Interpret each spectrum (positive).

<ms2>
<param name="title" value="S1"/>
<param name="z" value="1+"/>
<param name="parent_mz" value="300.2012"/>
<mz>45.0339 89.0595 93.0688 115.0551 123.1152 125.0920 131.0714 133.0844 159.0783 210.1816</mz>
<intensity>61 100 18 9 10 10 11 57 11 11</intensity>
<annotation>"C2H5O+" "C4H9O2+ (piece *CCOCCO)" "C7H9+" "C9H7+" "" "" "" "" "" ""</annotation>
</ms2>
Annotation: [M+NH4]+ of C12H26O7, probably Hexaethylene glycol, OCCOCCOCCOCCOCCOCCO. Confidence 0.86.
Candidates for C12H26O7 [M+NH4]+, with the chance of each: Hexaethylene glycol, OCCOCCOCCOCCOCCOCCO 0.86 | other 0.14

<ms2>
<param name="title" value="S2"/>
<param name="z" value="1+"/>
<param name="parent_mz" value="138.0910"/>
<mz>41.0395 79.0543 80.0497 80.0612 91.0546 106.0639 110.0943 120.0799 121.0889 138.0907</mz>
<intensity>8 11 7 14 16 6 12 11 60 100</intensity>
<annotation>"C3H5+ loss of C5H7NO" "C6H7+ loss of C2H5NO" "C5H6N+ loss of C3H6O" "" "C7H7+ loss of CH5NO" "C7H8N+ loss of CH4O" "" "C8H10N+ loss of H2O" "C8H11N+•" "C8H12NO+ precursor"</annotation>
</ms2>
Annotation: Tentative composition C8H12NO+. This spectrum alone may not be enough to confirm it. Confidence 0.83.
Candidates, with the chance of each: 1-hydroxy-2,3,6-trimethylpyridin-1-ium, Cc1ccc(C)[n+](O)c1C as [M]+ 0.09 | 1-hydroxy-3,4,5-trimethylpyridin-1-ium, Cc1c[n+](O)cc(C)c1C as [M]+ 0.06 | 1-hydroxy-2,3,4-trimethylpyridin-1-ium, Cc1cc[n+](O)c(C)c1C as [M]+ 0.04 | 2,4,5-trimethyl-1-oxidopyridin-1-ium, Cc1cc(C)[n+]([O-])cc1C as [M+H]+ 0.03 | other 0.78

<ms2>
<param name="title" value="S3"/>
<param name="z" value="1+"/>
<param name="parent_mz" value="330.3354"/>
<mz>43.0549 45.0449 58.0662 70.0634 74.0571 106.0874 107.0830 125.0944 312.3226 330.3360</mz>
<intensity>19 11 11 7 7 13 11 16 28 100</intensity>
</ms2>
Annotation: Low-mass fragments fit 43.0549 C3H7+.

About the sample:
Organism or sample type: Homo sapiens
Instrument: 6545 Q-TOF LC/MS
Data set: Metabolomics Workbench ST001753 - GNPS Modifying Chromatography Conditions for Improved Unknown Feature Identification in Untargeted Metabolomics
Keywords: GNPS
MassIVE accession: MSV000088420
